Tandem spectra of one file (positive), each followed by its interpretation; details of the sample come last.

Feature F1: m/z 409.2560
[69.0703] 22 [C5H9+] / [71.0860] 16 [C5H11+] / [81.0702] 25 [C6H9+] / [89.0599] 78 / [95.0858] 26 [C7H11+] / [109.1014] 25 [C8H13+] / [133.0862] 33 / [177.1125] 21 / [195.1230] 53 [C8H19O5+] / [199.1694] 36 [C12H23O2+] / [231.0323] 19 / [281.1361] 25 [C13H22NaO5+] / [321.1674] 100 [C16H26NaO5+ (loss of C5H12O)] / [409.2584] 44 [precursor]
Identity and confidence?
Best ion formula, uncertain: C21H38NaO6+. Another ion of the same compound would help confirm this. It comes off at 4.0 min.

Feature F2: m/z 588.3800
[59.0497] 100 [C3H7O+] / [81.0703] 15 [C6H9+] / [85.0651] 12 [C5H9O+] / [89.0600] 22 [C4H9O2+] / [93.0700] 13 [C7H9+] / [95.0856] 17 [C7H11+] / [97.1014] 19 [C7H13+] / [107.0858] 24 [C8H11+] / [125.0964] 36 [C8H13O+] / [133.0860] 13 [C6H13O3+] / [143.1071] 17 [C8H15O2+] / [189.1122] 13 [C9H17O4+] / [227.1283] 29 [C12H19O4+] / [245.1383] 14 [C12H21O5+]
Identity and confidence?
Ion C30H54NO10+, likely [M+NH4]+ of C30H50O10; structure open. It comes off at 4.0 min.

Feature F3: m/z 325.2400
[57.0705] 50 [C4H9+] / [81.0702] 93 [C6H9+] / [83.0858] 55 [C6H11+] / [93.0700] 50 [C7H9+] / [95.0857] 91 [C7H11+] / [107.0858] 52 [C8H11+] / [109.1013] 72 [C8H13+] / [123.0807] 79 [C8H11O+] / [167.1435] 100 [C11H19O+] / [195.1383] 61 [C12H19O2+] / [209.1175] 88 [C12H17O3+] / [237.1123] 71 / [279.2323] 54 [C18H31O2+ (loss of CH2O2)] / [307.2268] 46 [C19H31O3+ (loss of H2O)]
Annotation?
Best ion formula, uncertain: C19H33O4+. It comes off at 4.0 min.

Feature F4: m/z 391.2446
[57.0705] 12 [C4H9+] / [71.0860] 16 [C5H11+] / [95.0857] 3 / [105.0337] 46 [C7H5O+] / [149.0237] 85 [C8H5O3+] / [149.0600] 55 [C9H9O2+] / [150.0269] 5 / [150.0634] 6 / [163.0757] 54 [C10H11O2+] / [165.0549] 4 [C9H9O3+] / [167.0343] 9 [C8H7O4+] / [195.0656] 16 [C10H11O4+] / [391.2464] 100 [precursor]
Annotation?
Ion C21H36NaO5+, likely [M+Na]+ of C21H36O5; structure open. A better scan would help confirm this. It comes off at 4.0 min.

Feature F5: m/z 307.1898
[71.0860] 38 [C5H11+] / [81.0702] 22 [C6H9+] / [89.0599] 21 / [95.0857] 23 [C7H11+] / [99.0806] 21 [C6H11O+] / [105.0701] 26 [C8H9+] / [123.0806] 90 [C8H11O+] / [151.0757] 40 [C9H11O2+] / [151.0964] 26 [C6H15O4+] / [164.1071] 21 / [165.0913] 26 [C10H13O2+] / [192.1385] 100 / [289.1795] 24 [C18H25O3+ (loss of H2O)] / [290.2113] 40
Best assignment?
Best ion formula, uncertain: C18H27O4+. A better scan would help confirm this. It comes off at 4.0 min.

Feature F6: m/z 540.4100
[57.0341] 100 [C3H5O+] / [59.0497] 42 [C3H7O+] / [81.0702] 23 [C6H9+] / [89.0599] 33 [C4H9O2+] / [95.0858] 17 [C7H11+] / [99.0806] 23 [C6H11O+] / [107.0858] 15 [C8H11+] / [109.1015] 20 [C8H13+] / [115.0753] 15 [C6H11O2+] / [125.0964] 22 [C8H13O+] / [133.0863] 24 [C6H13O3+] / [143.1069] 13 [C8H15O2+] / [157.1226] 53 [C9H17O2+] / [197.1897] 12 [C13H25O+]
Annotation?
Ion C27H58NO9+, likely [M+NH4]+ of C27H54O9; structure open. Likely class: Organooxygen compounds. A better scan would help confirm this. It comes off at 4.0 min.
Chance of each structure for C27H54O9 [M+NH4]+: C=CCOCC(C)OCC(C)OCC(C)OCC(C)OCC(C)OCC(C)OCC(C)OCC(C)O (in silico) 16%; other 84%

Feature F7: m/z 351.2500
[57.0705] 46 [C4H9+] / [67.0547] 33 [C5H7+] / [71.0860] 83 [C5H11+] / [81.0702] 44 [C6H9+] / [85.1014] 52 [C6H13+] / [89.0599] 100 / [93.0701] 33 [C7H9+] / [107.0857] 37 [C8H11+] / [133.0862] 50 / [151.1120] 44 [C10H15O+] / [195.1229] 61 / [277.2162] 52 [C18H29O2+ (loss of C3H6O2)] / [335.2794] 67 / [351.2535] 45 [precursor]
Which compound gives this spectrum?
Best ion formula, uncertain: C21H35O4+. It comes off at 4.0 min.

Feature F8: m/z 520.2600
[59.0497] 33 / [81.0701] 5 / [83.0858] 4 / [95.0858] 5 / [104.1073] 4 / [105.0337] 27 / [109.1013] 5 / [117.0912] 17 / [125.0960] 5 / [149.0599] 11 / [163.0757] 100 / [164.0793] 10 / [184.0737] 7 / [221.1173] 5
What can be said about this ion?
Small ions: 95.0858 C7H11+, 59.0497 C3H7O+. It comes off at 4.0 min.

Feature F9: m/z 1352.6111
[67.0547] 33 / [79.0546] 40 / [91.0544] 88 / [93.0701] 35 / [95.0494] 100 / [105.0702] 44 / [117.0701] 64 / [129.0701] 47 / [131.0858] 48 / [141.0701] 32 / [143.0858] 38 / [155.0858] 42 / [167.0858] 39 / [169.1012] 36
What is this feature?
Small ions: 169.1012 C13H13+, 155.0858 C12H11+, 143.0858 C11H11+, 141.0701 C11H9+, 131.0858 C10H11+, 129.0701 C10H9+, 117.0701 C9H9+, 105.0702 C8H9+, 93.0701 C7H9+, 91.0544 C7H7+, 79.0546 C6H7+, 67.0547 C5H7+. It comes off at 4.0 min.

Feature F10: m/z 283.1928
[57.0705] 27 [C4H9+] / [69.0703] 15 [C5H9+] / [71.0860] 20 [C5H11+] / [81.0701] 18 [C6H9+] / [89.0599] 84 / [95.0857] 29 [C7H11+] / [109.1015] 24 [C8H13+] / [133.0862] 40 / [149.1330] 19 [C11H17+] / [195.1383] 100 [C12H19O2+ (loss of C4H8O2)] / [196.1411] 14 / [239.1487] 14 / [242.2847] 75 / [243.2881] 14
Annotation?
Ion C16H27O4+, likely [M+H]+ of C16H26O4; structure open. It comes off at 4.0 min.

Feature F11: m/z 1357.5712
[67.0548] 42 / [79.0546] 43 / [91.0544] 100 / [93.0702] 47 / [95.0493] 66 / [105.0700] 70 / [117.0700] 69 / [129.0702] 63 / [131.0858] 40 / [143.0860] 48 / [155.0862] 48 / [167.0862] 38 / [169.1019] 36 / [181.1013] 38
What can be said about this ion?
Small ions: 169.1019 C13H13+, 155.0862 C12H11+, 143.0860 C11H11+, 131.0858 C10H11+, 129.0702 C10H9+, 117.0700 C9H9+, 105.0700 C8H9+, 93.0702 C7H9+, 91.0544 C7H7+, 79.0546 C6H7+, 67.0548 C5H7+. It comes off at 4.0 min.

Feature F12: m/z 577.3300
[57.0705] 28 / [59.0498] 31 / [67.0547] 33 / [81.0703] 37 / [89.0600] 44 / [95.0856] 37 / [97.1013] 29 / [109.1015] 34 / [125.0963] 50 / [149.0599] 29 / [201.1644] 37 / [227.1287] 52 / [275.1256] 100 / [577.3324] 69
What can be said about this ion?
Small ions: 109.1015 C8H13+, 97.1013 C7H13+, 95.0856 C7H11+, 89.0600 C4H9O2+, 81.0703 C6H9+, 67.0547 C5H7+, 59.0498 C3H7O+, 57.0705 C4H9+. It comes off at 4.0 min.

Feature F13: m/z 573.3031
[57.0705] 15 [C4H9+] / [59.0497] 6 [C3H7O+] / [67.0547] 4 [C5H7+] / [71.0860] 13 [C5H11+] / [81.0702] 7 [C6H9+] / [83.0858] 6 [C6H11+] / [85.1015] 8 [C6H13+] / [95.0857] 10 [C7H11+] / [97.1014] 5 [C7H13+] / [98.9844] 9 [H4O4P+] / [109.1014] 10 [C8H13+] / [155.0107] 29 [C3H8O5P+] / [313.2735] 100 [C19H37O3+] / [314.2770] 20
What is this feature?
Probably LPI 16:0, C25H49O12P, as [M+H]+. It comes off at 4.0 min.

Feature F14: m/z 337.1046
[67.0547] 1 [C5H7+] / [69.0704] 1 [C5H9+] / [71.0860] 1 [C5H11+] / [81.0703] 3 [C6H9+] / [83.0857] 1 [C6H11+] / [93.0702] 2 [C7H9+] / [95.0858] 2 [C7H11+] / [107.0856] 1 [C8H11+] / [109.0648] 2 [C7H9O+] / [109.1014] 1 [C8H13+] / [121.1012] 1 [C9H13+] / [225.0524] 2 [C12H10NaO3+] / [319.2274] 2 / [337.1049] 100 [precursor]
Which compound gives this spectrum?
Ion C18H18NaO5+, likely [M+Na]+ of C18H18O5; structure open. It comes off at 4.0 min.

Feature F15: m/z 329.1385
[105.0337] 11 [C7H5O+] / [119.0493] 34 [C8H7O+] / [149.0600] 77 [C9H9O2+] / [150.0633] 7 / [163.0756] 100 [C10H11O2+] / [164.0790] 10
Best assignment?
[M+H]+ of C19H20O5; best candidate, uncertain: 2-(2-benzoyloxyethoxy)ethyl 4-methylbenzoate, Cc1ccc(C(=O)OCCOCCOC(=O)c2ccccc2)cc1. Likely class: Benzene and substituted derivatives. It comes off at 4.0 min.
Chance of each structure for C19H20O5 [M+H]+: 2-(2-benzoyloxyethoxy)ethyl 4-methylbenzoate, Cc1ccc(C(=O)OCCOCCOC(=O)c2ccccc2)cc1 62%; other 38%

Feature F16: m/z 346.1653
[105.0337] 6 [C7H5O+] / [119.0493] 24 [C8H7O+] / [149.0600] 74 [C9H9O2+] / [150.0633] 7 / [163.0756] 100 [C10H11O2+] / [164.0790] 10
What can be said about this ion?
Tentatively 2-(2-benzoyloxyethoxy)ethyl 4-methylbenzoate, Cc1ccc(C(=O)OCCOCCOC(=O)c2ccccc2)cc1 or a related isomer (C19H20O5, [M+NH4]+). Likely class: Benzene and substituted derivatives. It comes off at 4.1 min.
Chance of each structure for C19H20O5 [M+NH4]+: 2-(2-benzoyloxyethoxy)ethyl 4-methylbenzoate, Cc1ccc(C(=O)OCCOCCOC(=O)c2ccccc2)cc1 39%; Cc1cccc(C(=O)OCCOCCOC(=O)c2ccccc2)c1 (in silico) 4%; other 57%

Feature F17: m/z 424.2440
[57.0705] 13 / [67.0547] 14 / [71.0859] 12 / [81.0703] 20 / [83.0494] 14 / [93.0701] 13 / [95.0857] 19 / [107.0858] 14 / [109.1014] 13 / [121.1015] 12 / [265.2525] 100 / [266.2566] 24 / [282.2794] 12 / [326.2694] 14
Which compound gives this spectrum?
Candidate ion formulas, none certain: C19H39NO7P+ (score 0.20, explains 94%). Small ions: 121.1015 C9H13+, 109.1014 C8H13+, 107.0858 C8H11+, 95.0857 C7H11+, 93.0701 C7H9+, 81.0703 C6H9+, 71.0859 C5H11+, 67.0547 C5H7+, 57.0705 C4H9+. It comes off at 4.1 min.

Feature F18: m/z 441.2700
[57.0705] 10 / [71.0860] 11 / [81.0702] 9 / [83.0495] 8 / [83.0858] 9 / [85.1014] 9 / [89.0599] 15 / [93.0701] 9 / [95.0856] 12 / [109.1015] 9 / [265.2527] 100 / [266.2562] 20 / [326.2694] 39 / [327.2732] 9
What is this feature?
Small ions: 109.1015 C8H13+, 95.0856 C7H11+, 93.0701 C7H9+, 89.0599 C4H9O2+, 85.1014 C6H13+, 83.0858 C6H11+, 81.0702 C6H9+, 71.0860 C5H11+, 57.0705 C4H9+. It comes off at 4.1 min.

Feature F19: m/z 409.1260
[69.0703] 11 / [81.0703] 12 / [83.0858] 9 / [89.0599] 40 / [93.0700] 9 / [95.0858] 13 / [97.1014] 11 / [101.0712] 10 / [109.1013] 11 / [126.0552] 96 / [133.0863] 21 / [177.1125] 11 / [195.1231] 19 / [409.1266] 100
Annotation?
Ion C21H22NaO7+, likely [M+Na]+ of C21H22O7; structure open. It comes off at 4.1 min.

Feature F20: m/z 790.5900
[57.0341] 7 [C3H5O+] / [59.0497] 100 [C3H7O+] / [115.0756] 7 [C6H11O2+] / [117.0912] 36 [C6H13O2+] / [175.1333] 12 [C9H19O3+] / [184.0736] 8 / [227.1290] 3 / [233.1756] 5 [C12H25O4+]
Annotation?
Likely CC(O)COC(C)COC(C)COC(C)COC(C)COC(C)COC(C)COC(C)COC(C)COC(C)COC(C)COC(C)COC(C)CO (C39H80O14, [M+NH4]+). Likely class: Organooxygen compounds. It comes off at 4.1 min.
Chance of each structure for C39H80O14 [M+NH4]+: CC(O)COC(C)COC(C)COC(C)COC(C)COC(C)COC(C)COC(C)COC(C)COC(C)COC(C)COC(C)COC(C)CO 76%; other 24%

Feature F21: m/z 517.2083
[104.1072] 11 / [105.0337] 16 [C7H5O+] / [113.0599] 5 [C6H9O2+] / [149.0601] 100 [C9H9O2+] / [150.0634] 8 / [193.0863] 12 [C11H13O3+] / [459.2487] 4
Annotation?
Best ion formula, uncertain: C27H33O10+. Likely class: Benzene and substituted derivatives. It comes off at 4.1 min.
Chance of each structure for C27H32O10 [M+H]+: O=C(CCCC(=O)OCCOCCOC(=O)c1ccccc1)OCCOCCOC(=O)c1ccccc1 (in silico) 15%; CC(C)(C(=O)OCCOCCOC(=O)c1ccccc1)C(=O)OCCOCCOC(=O)c1ccccc1 (in silico) 3%; other 82%

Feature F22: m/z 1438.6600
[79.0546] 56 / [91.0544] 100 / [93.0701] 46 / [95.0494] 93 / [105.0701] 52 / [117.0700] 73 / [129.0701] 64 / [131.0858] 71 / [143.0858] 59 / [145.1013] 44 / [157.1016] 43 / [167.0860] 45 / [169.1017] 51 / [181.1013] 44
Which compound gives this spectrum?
Small ions: 169.1017 C13H13+, 157.1016 C12H13+, 145.1013 C11H13+, 143.0858 C11H11+, 131.0858 C10H11+, 129.0701 C10H9+, 117.0700 C9H9+, 105.0701 C8H9+, 93.0701 C7H9+, 91.0544 C7H7+, 79.0546 C6H7+. It comes off at 4.1 min.

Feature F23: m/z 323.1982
[137.0001] 100 [C3H6O4P+] / [138.0034] 4 / [155.0107] 15 [C3H8O5P+] / [193.0628] 5 [C7H14O4P+] / [211.0734] 24 [C7H16O5P+] / [267.1357] 8 [C11H24O5P+ (loss of C4H8)] / [323.1966] 3 [precursor]
What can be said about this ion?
Likely butyl 3-dibutoxyphosphorylpropanoate, CCCCOC(=O)CCP(=O)(OCCCC)OCCCC (C15H31O5P, [M+H]+). Likely class: Organic phosphonic acids and derivatives. It comes off at 4.1 min.
Chance of each structure for C15H31O5P [M+H]+: butyl 3-dibutoxyphosphorylpropanoate, CCCCOC(=O)CCP(=O)(OCCCC)OCCCC 73%; other 27%

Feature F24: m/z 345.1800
[57.0705] 5 [C4H9+] / [67.0547] 5 [C5H7+] / [81.0702] 5 [C6H9+] / [83.0858] 5 [C6H11+] / [89.0599] 7 [C4H9O2+] / [95.0856] 4 [C7H11+] / [105.0337] 7 [C7H5O+] / [109.1014] 7 [C8H13+] / [119.0494] 5 [C8H7O+] / [149.0601] 23 [C9H9O2+] / [163.0757] 31 [C10H11O2+] / [215.0448] 4 [C7H13NaO4P+] / [289.1174] 15 [C11H23NaO5P+ (loss of C4H8)] / [345.1806] 100 [precursor]
Which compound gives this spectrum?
[M+Na]+ of C15H31O5P; best candidate, uncertain: butyl 3-dibutoxyphosphorylpropanoate, CCCCOC(=O)CCP(=O)(OCCCC)OCCCC. Likely class: Organic phosphonic acids and derivatives. Another ion of the same compound would help confirm this. It comes off at 4.1 min.

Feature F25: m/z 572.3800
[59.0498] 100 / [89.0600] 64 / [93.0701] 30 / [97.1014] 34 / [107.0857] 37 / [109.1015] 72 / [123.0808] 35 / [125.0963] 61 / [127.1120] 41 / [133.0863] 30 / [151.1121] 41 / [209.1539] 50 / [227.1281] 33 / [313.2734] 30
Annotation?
Candidate ion formulas, none certain: C30H54NO9+ (score 0.43, explains 100%). Small ions: 109.1015 C8H13+, 107.0857 C8H11+, 97.1014 C7H13+, 93.0701 C7H9+, 89.0600 C4H9O2+, 59.0498 C3H7O+. It comes off at 4.1 min.

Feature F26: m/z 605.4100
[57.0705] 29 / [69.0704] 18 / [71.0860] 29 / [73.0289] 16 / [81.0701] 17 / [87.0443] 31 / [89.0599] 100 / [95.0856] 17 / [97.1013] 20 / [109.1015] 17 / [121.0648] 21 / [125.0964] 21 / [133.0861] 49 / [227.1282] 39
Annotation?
Candidate ion formulas, none certain: C32H61O8S+ (score 0.25, explains 100%). Small ions: 109.1015 C8H13+, 97.1013 C7H13+, 95.0856 C7H11+, 89.0599 C4H9O2+, 87.0443 C4H7O2+, 81.0701 C6H9+, 73.0289 C3H5O2+, 71.0860 C5H11+, 69.0704 C5H9+, 57.0705 C4H9+. It comes off at 4.1 min.

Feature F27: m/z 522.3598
[57.0705] 6 [C4H9+] / [81.0701] 4 [C6H9+] / [86.0967] 10 [C5H12N+] / [89.0599] 12 / [95.0857] 5 [C7H11+] / [104.1071] 9 [C5H14NO+] / [107.0493] 4 [C7H7O+] / [107.0858] 5 [C8H11+] / [109.1014] 5 [C8H13+] / [133.0860] 5 / [149.0599] 8 [C9H9O2+] / [177.0547] 5 [C10H9O3+] / [184.0736] 100 [C5H15NO4P+] / [223.1332] 5 [C13H19O3+]
What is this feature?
Best ion formula, uncertain: C26H53NO7P+. Likely class: Glycerophospholipids. A better scan would help confirm this. It comes off at 4.1 min.

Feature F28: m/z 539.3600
[57.0705] 38 [C4H9+] / [59.0497] 26 [C3H7O+] / [81.0701] 34 [C6H9+] / [89.0599] 100 / [93.0700] 21 [C7H9+] / [95.0856] 24 [C7H11+] / [107.0856] 28 [C8H11+] / [109.1012] 31 [C8H13+] / [121.0653] 21 [C8H9O+] / [125.0963] 33 [C8H13O+] / [127.1121] 22 [C8H15O+] / [133.0861] 39 / [149.0602] 21 [C9H9O2+] / [155.0104] 24
Best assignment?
Best ion formula, uncertain: C30H51O8+. A better scan would help confirm this. It comes off at 4.1 min.

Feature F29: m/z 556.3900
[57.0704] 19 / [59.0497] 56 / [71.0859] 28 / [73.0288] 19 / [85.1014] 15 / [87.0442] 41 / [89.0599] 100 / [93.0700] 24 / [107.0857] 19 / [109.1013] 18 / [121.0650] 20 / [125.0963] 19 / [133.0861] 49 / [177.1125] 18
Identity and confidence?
Small ions: 109.1013 C8H13+, 107.0857 C8H11+, 93.0700 C7H9+, 89.0599 C4H9O2+, 87.0442 C4H7O2+, 85.1014 C6H13+, 73.0288 C3H5O2+, 71.0859 C5H11+, 59.0497 C3H7O+, 57.0704 C4H9+. It comes off at 4.1 min.

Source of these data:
Organism or sample type: Homo sapiens
Instrument: Q Exactive
Study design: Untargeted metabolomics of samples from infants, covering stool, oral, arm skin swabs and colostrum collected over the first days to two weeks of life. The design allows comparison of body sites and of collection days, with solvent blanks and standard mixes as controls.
Sample: extract: ethanol-water (9:1); material: feces; time: day 4; method: C18 reverse phase, positive ESI, Q Exactive
